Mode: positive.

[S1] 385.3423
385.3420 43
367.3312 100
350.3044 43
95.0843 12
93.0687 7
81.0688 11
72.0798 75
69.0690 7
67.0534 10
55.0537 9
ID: Ion C22H45N2O3+, likely [M+H]+ of C22H44N2O3; structure open. A better scan would help confirm this. RT = 5.8 min.
Peaks: 55.0537 C4H7+ | 67.0534 C5H7+ | 69.0690 C5H9+ | 72.0798 C4H10N+ | 350.3044 C22H40NO2+ (H2O + NH3 lost) | 367.3312 C22H43N2O2+ (H2O lost) | 385.3420 C22H45N2O3+ (precursor)

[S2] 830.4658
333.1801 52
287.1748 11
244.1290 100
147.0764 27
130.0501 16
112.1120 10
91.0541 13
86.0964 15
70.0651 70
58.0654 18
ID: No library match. No formula scored well. Small ions: 147.0764 C5H11N2O3+, 130.0501 C5H8NO3+, 112.1120 C7H14N+, 91.0541 C7H7+, 86.0964 C5H12N+, 70.0651 C4H8N+, 58.0654 C3H8N+. Commonly read as 70.0651 (proline immonium), though other structures fit. RT = 6.2 min

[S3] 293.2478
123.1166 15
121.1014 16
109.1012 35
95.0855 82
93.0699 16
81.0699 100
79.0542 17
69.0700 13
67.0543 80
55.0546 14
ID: A weak lead: FA 18:3 methyl ester, C19H32O2, [M+H]+. RT = 6.6 min.
Peaks: 55.0546 C4H7+ | 67.0543 C5H7+ | 69.0700 C5H9+ | 79.0542 C6H7+ | 81.0699 C6H9+ | 93.0699 C7H9+ | 95.0855 C7H11+ (C12H22O2 lost) | 109.1012 C8H13+ (C11H20O2 lost) | 121.1014 C9H13+ (C10H20O2 lost) | 123.1166 C9H15+ (C10H18O2 lost)

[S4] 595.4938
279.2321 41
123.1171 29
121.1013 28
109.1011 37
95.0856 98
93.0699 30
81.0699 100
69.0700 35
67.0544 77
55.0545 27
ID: Tentative composition C36H67O6+. RT = 8.8 min.
Peaks: 55.0545 C4H7+ | 67.0544 C5H7+ | 69.0700 C5H9+ | 81.0699 C6H9+ | 93.0699 C7H9+ | 95.0856 C7H11+ | 109.1011 C8H13+ | 121.1013 C9H13+ | 123.1171 C9H15+ | 279.2321 C18H31O2+

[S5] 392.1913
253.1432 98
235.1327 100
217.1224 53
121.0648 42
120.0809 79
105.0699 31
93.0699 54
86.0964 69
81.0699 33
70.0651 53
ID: Tentative composition C17H30NO9+. RT = 4.6 min.
Peaks: 81.0699 C6H9+ | 93.0699 C7H9+ | 105.0699 C8H9+ | 121.0648 C8H9O+ | 217.1224 C14H17O2+ (C3H13NO7 lost) | 235.1327 C14H19O3+ (C3H11NO6 lost) | 253.1432 C14H21O4+ (C3H9NO5 lost)

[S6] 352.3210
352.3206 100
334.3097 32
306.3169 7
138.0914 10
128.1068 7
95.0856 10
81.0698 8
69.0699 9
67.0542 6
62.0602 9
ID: Ion formula C22H42NO2+; adduct and structure open. A better scan would help confirm this. RT = 8.4 min.
Peaks: 62.0602 C2H8NO+ | 67.0542 C5H7+ | 69.0699 C5H9+ | 81.0698 C6H9+ | 95.0856 C7H11+ | 128.1068 C7H14NO+ | 138.0914 C8H12NO+ | 334.3097 C22H40NO+ (H2O lost) | 352.3206 C22H42NO2+ (precursor)

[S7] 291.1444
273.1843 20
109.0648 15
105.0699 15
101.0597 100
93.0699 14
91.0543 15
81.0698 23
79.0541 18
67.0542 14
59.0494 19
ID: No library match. Formula candidates: C13H23O7+ (91% of fragment height). If right, neutral C13H22O7, [M+H]+. If C13H23O7+: peaks explained: 109.0648 C7H9O+, 105.0699 C8H9+, 101.0597 C5H9O2+, 93.0699 C7H9+, 91.0543 C7H7+, 81.0698 C6H9+, 79.0541 C6H7+, 67.0542 C5H7+, 59.0494 C3H7O+. RT = 4.7 min

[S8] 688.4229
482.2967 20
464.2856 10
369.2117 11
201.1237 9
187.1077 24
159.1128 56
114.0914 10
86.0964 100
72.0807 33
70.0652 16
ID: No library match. No formula scored well. Small ions: 159.1128 C7H15N2O2+, 114.0914 C6H12NO+, 86.0964 C5H12N+, 72.0807 C4H10N+, 70.0652 C4H8N+. Commonly read as 86.0964 (leucine or isoleucine immonium), 70.0652 (proline immonium), though other structures fit. RT = 4.7 min

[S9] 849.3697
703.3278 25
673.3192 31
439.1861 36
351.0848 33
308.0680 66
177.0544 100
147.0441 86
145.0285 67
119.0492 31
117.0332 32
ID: Ion C47H53N4O11+, likely [M+H]+ of C47H52N4O11; structure open. RT = 5.2 min.
Peaks: 117.0332 C8H5O+ | 119.0492 C8H7O+ | 145.0285 C9H5O2+ | 147.0441 C9H7O2+ | 177.0544 C10H9O3+ | 351.0848 C18H13N3O5+• | 439.1861 C24H27N2O6+ | 673.3192 C44H41N4O3+ (C3H12O8 lost)

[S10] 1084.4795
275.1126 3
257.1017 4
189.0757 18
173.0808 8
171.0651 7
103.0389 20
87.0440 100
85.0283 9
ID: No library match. No formula scored well. Small ions: 173.0808 C8H13O4+, 103.0389 C4H7O3+, 87.0440 C4H7O2+, 85.0283 C4H5O2+. RT = 6.1 min

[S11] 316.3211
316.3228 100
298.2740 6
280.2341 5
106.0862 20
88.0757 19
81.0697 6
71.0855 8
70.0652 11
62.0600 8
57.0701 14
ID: Ion C19H42NO2+, likely [M+H]+ of C19H41NO2; structure open. A better scan would help confirm this. RT = 7.0 min.
Possible structures (probability): 0.39 2-[2-hydroxyethyl(pentadecyl)amino]ethanol, CCCCCCCCCCCCCCCN(CCO)CCO as [M+H]+ | 0.11 FA 19:0, CCCCCCCCCCCCCCCCCCC(=O)O as [M+NH4]+ | 0.10 Methyl stearate, CCCCCCCCCCCCCCCCCC(=O)OC as [M+NH4]+ | 0.40 none of these
Peaks: 57.0701 C4H9+ | 62.0600 C2H8NO+ | 70.0652 C4H8N+ | 71.0855 C5H11+ | 81.0697 C6H9+ | 88.0757 C4H10NO+ | 106.0862 C4H12NO2+ | 316.3228 C19H42NO2+ (precursor)

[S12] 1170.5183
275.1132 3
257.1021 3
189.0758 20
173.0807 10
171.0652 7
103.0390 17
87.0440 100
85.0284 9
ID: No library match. No formula scored well. Small ions: 171.0652 C8H11O4+, 103.0390 C4H7O3+, 87.0440 C4H7O2+, 85.0284 C4H5O2+. RT = 6.2 min

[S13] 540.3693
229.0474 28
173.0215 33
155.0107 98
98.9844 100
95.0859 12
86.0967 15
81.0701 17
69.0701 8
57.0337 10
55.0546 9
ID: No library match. No formula scored well. Small ions: 95.0859 C7H11+, 86.0967 C5H12N+, 81.0701 C6H9+, 69.0701 C5H9+, 57.0337 C3H5O+, 55.0546 C4H7+. Commonly read as 86.0967 (leucine or isoleucine immonium), though other structures fit. RT = 8.7 min

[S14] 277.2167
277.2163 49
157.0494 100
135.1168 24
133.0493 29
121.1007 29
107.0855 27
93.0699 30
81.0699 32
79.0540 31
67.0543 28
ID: Ion formula C18H29O2+; adduct and structure open. RT = 6.2 min.
Peaks: 67.0543 C5H7+ | 79.0540 C6H7+ (C12H22O2 lost) | 81.0699 C6H9+ (C12H20O2 lost) | 93.0699 C7H9+ (C11H20O2 lost) | 107.0855 C8H11+ (C10H18O2 lost) | 121.1007 C9H13+ (C9H16O2 lost) | 135.1168 C10H15+ (C8H14O2 lost) | 277.2163 C18H29O2+ (precursor)

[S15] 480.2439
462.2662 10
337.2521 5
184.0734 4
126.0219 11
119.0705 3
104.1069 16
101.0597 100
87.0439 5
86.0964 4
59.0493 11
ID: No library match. No formula scored well. Small ions: 104.1069 C5H14NO+, 101.0597 C5H9O2+, 59.0493 C3H7O+. Commonly read as 104.1069 (choline), though other structures fit. RT = 5.5 min

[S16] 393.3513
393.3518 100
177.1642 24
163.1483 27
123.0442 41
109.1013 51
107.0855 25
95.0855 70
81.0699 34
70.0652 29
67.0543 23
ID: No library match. No formula scored well. Small ions: 163.1483 C12H19+, 123.0442 C7H7O2+, 109.1013 C8H13+, 107.0855 C8H11+, 95.0855 C7H11+, 81.0699 C6H9+, 70.0652 C4H8N+, 67.0543 C5H7+. Commonly read as 70.0652 (proline immonium), though other structures fit. RT = 8.3 min

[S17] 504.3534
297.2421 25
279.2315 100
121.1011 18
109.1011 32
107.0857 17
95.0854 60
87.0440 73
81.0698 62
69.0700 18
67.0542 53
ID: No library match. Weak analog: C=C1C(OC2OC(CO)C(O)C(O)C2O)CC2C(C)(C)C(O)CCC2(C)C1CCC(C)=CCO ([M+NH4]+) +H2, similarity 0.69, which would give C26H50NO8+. Formula candidates: C26H50NO8+ (100% of fragment height). If C26H50NO8+: fragments: 297.2421 C18H33O3+, 279.2315 C18H31O2+, 121.1011 C9H13+, 109.1011 C8H13+, 107.0857 C8H11+, 95.0854 C7H11+, 87.0440 C4H7O2+, 81.0698 C6H9+, 69.0700 C5H9+, 67.0542 C5H7+. RT = 6.8 min

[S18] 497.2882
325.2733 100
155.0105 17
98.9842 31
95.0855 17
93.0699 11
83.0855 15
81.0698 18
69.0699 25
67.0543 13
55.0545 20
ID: A weak lead: LPG 17:1, C23H45O9P, [M+H]+. RT = 6.5 min.
Peaks: 55.0545 C4H7+ | 67.0543 C5H7+ | 69.0699 C5H9+ | 81.0698 C6H9+ | 83.0855 C6H11+ | 93.0699 C7H9+ | 95.0855 C7H11+ | 98.9842 H4O4P+ | 155.0105 C3H8O5P+ | 325.2733 C20H37O3+ (C3H9O6P lost)

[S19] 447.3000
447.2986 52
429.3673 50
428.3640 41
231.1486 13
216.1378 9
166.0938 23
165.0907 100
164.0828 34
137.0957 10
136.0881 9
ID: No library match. No formula scored well. Small ions: 137.0957 C9H13O+. RT = 9.1 min

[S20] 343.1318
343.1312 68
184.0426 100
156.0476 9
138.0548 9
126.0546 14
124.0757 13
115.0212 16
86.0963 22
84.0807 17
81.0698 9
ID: Tentative composition C15H23N2O5S+. RT = 4.7 min.
Peaks: 81.0698 C6H9+ | 84.0807 C5H10N+ | 86.0963 C5H12N+ | 115.0212 C5H7OS+ | 124.0757 C7H10NO+ | 126.0546 C6H8NO2+ | 138.0548 C7H8NO2+ | 156.0476 C7H10NOS+ (C8H13NO4 lost) | 184.0426 C8H10NO2S+ (C7H13NO3 lost) | 343.1312 C15H23N2O5S+ (precursor)

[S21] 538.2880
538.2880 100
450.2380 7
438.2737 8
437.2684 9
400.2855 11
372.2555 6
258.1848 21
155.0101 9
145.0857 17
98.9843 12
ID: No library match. No formula scored well. Small ions: 145.0857 C7H13O3+. RT = 9.1 min

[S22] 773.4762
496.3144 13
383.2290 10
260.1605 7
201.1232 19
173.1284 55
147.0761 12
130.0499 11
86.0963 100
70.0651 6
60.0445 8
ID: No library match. No formula scored well. Small ions: 173.1284 C8H17N2O2+, 147.0761 C5H11N2O3+, 130.0499 C5H8NO3+, 86.0963 C5H12N+, 70.0651 C4H8N+, 60.0445 C2H6NO+. Commonly read as 86.0963 (leucine or isoleucine immonium), though other structures fit. RT = 4.8 min

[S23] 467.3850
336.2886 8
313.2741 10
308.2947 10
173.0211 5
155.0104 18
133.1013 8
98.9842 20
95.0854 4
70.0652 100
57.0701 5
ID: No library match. Formula candidates: C27H51N2O4+ (74% of fragment height). Small ions: 133.1013 C10H13+, 70.0652 C4H8N+, 57.0701 C4H9+. Commonly read as 70.0652 (proline immonium), though other structures fit. RT = 8.8 min

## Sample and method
Source: Mus musculus
Mass spectrometer: Q Exactive
Material: feces
Strain: C57BL/6J
Method: Q Exactive
Data set: Hyperglycemic Gut Antibiotic Resilience
